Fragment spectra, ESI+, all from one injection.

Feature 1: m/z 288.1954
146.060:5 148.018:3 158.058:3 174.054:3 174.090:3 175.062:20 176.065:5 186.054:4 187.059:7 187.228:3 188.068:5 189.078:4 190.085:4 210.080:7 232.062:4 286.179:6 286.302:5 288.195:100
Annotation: Ion formula C18H26NO2+; adduct and structure open. Observed at 11.5 min.

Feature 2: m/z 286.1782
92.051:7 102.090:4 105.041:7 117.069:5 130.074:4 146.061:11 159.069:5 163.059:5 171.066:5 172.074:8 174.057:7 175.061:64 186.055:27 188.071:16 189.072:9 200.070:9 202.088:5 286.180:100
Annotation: Ion formula C18H24NO2+; adduct and structure open. This scan alone may not settle the call. Confidence 0.91. Observed at 11.6 min.
Candidates for C18H23NO2 [M+H]+, with the chance of each: 1-hydroxy-2-(non-1-en-1-yl)quinolin-4-one, CCCCCCCC=Cc1cc(=O)c2ccccc2n1O: 0.11; 3-(3-cyclohexylpropyl)-4-hydroxy-1H-quinolin-2-one, O=c1[nH]c2ccccc2c(O)c1CCCC1CCCCC1: 0.04; none of these: 0.85
Peak formulas, by exact mass: 117.069 = C9H9+ loss of C9H15NO2; 172.074 = C11H10NO+ loss of C7H14O; 175.061 = C10H9NO2+•; 186.055 = C11H8NO2+ loss of C7H16; 188.071 = C11H10NO2+ loss of C7H14; 200.070 = C12H10NO2+ loss of C6H14; 286.180 = C18H24NO2+ precursor

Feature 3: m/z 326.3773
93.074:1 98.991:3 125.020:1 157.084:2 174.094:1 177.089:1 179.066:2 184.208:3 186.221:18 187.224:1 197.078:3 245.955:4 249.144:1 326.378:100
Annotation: Likely Didecyl-dimethylammonium, CCCCCCCCCC[N+](C)(C)CCCCCCCCCC or a close isomer (C22H48N, [M]+). Confidence 0.84. Observed at 11.6 min.
Candidates for C22H48N [M]+, with the chance of each: Didecyl-dimethylammonium, CCCCCCCCCC[N+](C)(C)CCCCCCCCCC: 0.34; none of these: 0.66
Peak formulas, by exact mass: 186.221 = C12H28N+ loss of C10H20; 326.378 = C22H48N+ precursor

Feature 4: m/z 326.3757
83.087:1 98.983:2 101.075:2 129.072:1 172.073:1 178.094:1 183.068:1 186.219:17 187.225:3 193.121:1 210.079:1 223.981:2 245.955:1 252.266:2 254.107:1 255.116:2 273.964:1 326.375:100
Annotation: Ion formula C22H48N+; adduct and structure open. This scan alone may not settle the call. Observed at 11.6 min.

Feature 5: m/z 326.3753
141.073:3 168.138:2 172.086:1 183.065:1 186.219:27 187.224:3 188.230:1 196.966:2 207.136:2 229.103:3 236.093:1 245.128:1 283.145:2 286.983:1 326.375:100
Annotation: Ion formula C22H48N+; adduct and structure open. This scan alone may not settle the call. Observed at 11.7 min.

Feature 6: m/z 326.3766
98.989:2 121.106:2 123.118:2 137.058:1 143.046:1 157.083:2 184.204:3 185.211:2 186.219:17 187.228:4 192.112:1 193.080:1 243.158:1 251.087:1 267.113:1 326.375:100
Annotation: Best ion formula, uncertain: C22H48N+. Observed at 11.9 min.

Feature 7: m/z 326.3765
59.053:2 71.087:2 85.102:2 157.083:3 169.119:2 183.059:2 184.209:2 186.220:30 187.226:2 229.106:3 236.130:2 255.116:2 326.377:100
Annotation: Ion formula C22H48N+; adduct and structure open. Likely class: Organonitrogen compounds. This scan alone may not settle the call. Confidence 0.98. Observed at 11.9 min.
Peak formulas, by exact mass: 186.220 = C12H28N+ loss of C10H20; 326.377 = C22H48N+ precursor

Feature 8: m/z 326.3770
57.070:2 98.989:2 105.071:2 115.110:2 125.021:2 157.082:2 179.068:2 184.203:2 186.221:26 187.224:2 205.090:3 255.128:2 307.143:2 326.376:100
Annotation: Tentatively Didecyl-dimethylammonium, CCCCCCCCCC[N+](C)(C)CCCCCCCCCC or a related isomer (C22H48N, [M]+). Likely class: Organonitrogen compounds. This scan alone may not settle the call. Confidence 0.52. Observed at 12.0 min.
Candidates for C22H48N [M]+, with the chance of each: Didecyl-dimethylammonium, CCCCCCCCCC[N+](C)(C)CCCCCCCCCC: 0.52; decyl-dimethyl-(8-methylnonyl)azanium, CCCCCCCCCC[N+](C)(C)CCCCCCCC(C)C: 0.04; none of these: 0.44
Peak formulas, by exact mass: 57.070 = C4H9+; 186.221 = C12H28N+ loss of C10H20; 326.376 = C22H48N+ precursor

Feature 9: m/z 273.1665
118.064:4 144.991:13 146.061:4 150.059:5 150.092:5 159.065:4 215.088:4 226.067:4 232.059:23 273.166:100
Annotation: Fragments with one fitting formula: 118.064 C8H8N+. No confident formula. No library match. Observed at 12.2 min.

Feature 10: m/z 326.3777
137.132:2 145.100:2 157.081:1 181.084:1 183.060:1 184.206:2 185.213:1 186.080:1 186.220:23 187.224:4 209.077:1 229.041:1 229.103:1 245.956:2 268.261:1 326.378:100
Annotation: Likely Didecyl-dimethylammonium, CCCCCCCCCC[N+](C)(C)CCCCCCCCCC or a close isomer (C22H48N, [M]+). Likely class: Organonitrogen compounds. Confidence 0.82. Observed at 12.3 min.
Candidates for C22H48N [M]+, with the chance of each: Didecyl-dimethylammonium, CCCCCCCCCC[N+](C)(C)CCCCCCCCCC: 0.34; none of these: 0.66
Peak formulas, by exact mass: 184.206 = C12H26N+ loss of C10H22; 186.220 = C12H28N+ loss of C10H20; 326.378 = C22H48N+ precursor

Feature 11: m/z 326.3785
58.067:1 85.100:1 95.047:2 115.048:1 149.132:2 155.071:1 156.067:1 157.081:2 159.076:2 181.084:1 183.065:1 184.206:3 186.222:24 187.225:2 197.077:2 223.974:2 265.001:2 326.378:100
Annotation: Best ion formula, uncertain: C22H48N+. Observed at 12.3 min.

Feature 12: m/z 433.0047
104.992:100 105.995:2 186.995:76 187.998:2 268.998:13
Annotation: Probably not a sample metabolite as such: salt cluster ion, C10H15O10Na6+. Confidence 0.87. Observed at 12.7 min.

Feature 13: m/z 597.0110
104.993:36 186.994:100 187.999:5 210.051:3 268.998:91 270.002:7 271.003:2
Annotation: Probably not a sample metabolite as such: salt cluster ion, C14H21O14Na8+. Confidence 0.94. Observed at 12.7 min.

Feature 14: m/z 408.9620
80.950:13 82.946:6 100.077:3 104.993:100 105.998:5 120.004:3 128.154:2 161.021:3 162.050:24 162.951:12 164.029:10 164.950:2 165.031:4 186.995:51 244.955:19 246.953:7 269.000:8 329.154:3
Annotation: Probably not a sample metabolite as such: salt cluster ion, C8H12O8ClNa6+. Confidence 0.94. Observed at 12.8 min.

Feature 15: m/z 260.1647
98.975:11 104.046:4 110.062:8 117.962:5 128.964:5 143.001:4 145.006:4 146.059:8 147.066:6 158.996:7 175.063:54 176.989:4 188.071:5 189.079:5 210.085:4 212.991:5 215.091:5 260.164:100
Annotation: Ion C16H22NO2+, likely [M+H]+ of C16H21NO2; structure open. Confidence 0.76. Observed at 13.2 min.
Candidates for C16H21NO2 [M+H]+, with the chance of each: 2-heptyl-3-hydroxy-4(1H)-Quinolone, CCCCCCCc1nc2ccccc2c(O)c1O: 0.44; none of these: 0.56
Peak formulas, by exact mass: 146.059 = C9H8NO+ loss of C7H14O; 175.063 = C10H9NO2+•; 188.071 = C11H10NO2+ loss of C5H12; 260.164 = C16H22NO2+ precursor

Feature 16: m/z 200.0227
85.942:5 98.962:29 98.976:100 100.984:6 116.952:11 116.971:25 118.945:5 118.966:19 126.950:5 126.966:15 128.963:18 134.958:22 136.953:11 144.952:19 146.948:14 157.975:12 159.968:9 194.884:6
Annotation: Reads as inorganic or metal-containing ion. Confidence 0.80. Observed at 13.3 min.

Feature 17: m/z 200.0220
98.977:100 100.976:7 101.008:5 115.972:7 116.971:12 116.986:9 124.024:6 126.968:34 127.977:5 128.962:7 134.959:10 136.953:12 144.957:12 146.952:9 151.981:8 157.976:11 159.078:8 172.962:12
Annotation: Reads as inorganic or metal-containing ion. Confidence 0.80. Observed at 13.3 min.

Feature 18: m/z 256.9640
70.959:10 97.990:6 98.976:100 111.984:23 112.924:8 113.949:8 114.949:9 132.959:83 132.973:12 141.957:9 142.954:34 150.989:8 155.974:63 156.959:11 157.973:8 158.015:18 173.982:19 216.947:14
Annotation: Reads as inorganic or metal-containing ion. Confidence 0.80. Observed at 13.6 min.

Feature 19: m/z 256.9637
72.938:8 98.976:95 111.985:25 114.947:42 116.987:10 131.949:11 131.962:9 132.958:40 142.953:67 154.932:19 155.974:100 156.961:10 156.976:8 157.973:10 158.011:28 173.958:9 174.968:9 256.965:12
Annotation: Reads as inorganic or metal-containing ion. Confidence 0.80. Observed at 13.6 min.

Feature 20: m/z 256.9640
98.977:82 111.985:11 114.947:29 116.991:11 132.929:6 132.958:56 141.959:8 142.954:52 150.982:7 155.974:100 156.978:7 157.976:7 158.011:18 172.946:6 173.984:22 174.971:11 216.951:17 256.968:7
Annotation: Reads as inorganic or metal-containing ion. Confidence 0.80. Observed at 13.6 min.

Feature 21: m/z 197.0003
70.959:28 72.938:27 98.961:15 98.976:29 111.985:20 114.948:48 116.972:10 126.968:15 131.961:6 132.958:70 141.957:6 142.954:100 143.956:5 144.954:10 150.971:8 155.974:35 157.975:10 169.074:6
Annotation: Reads as inorganic or metal-containing ion. Confidence 0.80. Observed at 13.7 min.

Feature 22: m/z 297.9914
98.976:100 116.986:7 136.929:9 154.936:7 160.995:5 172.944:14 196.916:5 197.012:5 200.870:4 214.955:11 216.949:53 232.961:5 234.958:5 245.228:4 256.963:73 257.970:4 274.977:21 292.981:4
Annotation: Reads as inorganic or metal-containing ion. Confidence 0.80. Observed at 13.7 min.

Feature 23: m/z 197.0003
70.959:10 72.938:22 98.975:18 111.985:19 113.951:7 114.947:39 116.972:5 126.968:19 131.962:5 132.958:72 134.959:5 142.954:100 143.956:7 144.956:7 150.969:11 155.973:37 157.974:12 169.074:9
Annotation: Reads as inorganic or metal-containing ion. Confidence 0.80. Observed at 13.7 min.

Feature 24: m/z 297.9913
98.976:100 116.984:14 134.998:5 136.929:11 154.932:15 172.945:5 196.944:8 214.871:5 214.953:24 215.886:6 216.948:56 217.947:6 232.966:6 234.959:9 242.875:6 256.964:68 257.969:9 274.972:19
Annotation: Reads as inorganic or metal-containing ion. Confidence 0.80. Observed at 13.8 min.

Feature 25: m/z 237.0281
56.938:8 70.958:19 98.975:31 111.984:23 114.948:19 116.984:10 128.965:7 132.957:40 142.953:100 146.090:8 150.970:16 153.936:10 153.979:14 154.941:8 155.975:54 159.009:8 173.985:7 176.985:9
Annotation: Reads as inorganic or metal-containing ion. Confidence 0.80. Observed at 13.8 min.

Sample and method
Species: Pseudomonas aeruginosa
Instrument: impact
Setting: static 24-well plate, 37 C
Time: 72 h
Porcine gastric mucin % w/v: 0.5
Strain: PAO1
Medium: SCFM3 artificial sputum medium
Dataset: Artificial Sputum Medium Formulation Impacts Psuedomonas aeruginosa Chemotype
